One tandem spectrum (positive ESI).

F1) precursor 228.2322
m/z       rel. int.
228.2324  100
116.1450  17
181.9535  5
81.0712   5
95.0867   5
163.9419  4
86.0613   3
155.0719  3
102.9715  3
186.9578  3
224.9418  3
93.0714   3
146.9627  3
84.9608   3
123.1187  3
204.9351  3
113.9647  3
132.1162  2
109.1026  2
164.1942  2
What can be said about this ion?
Best ion formula, uncertain: C14H30NO+. A better scan would help confirm this. It comes off at 229 s.

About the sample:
Organism: Homo sapiens
Instrument: Q Exactive
Preparation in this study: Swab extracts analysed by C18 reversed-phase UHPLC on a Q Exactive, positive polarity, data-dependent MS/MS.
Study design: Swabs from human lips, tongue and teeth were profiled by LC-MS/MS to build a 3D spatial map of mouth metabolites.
Method: C18 RP-UHPLC, Q Exactive, positive mode
Material: mouth swab
Data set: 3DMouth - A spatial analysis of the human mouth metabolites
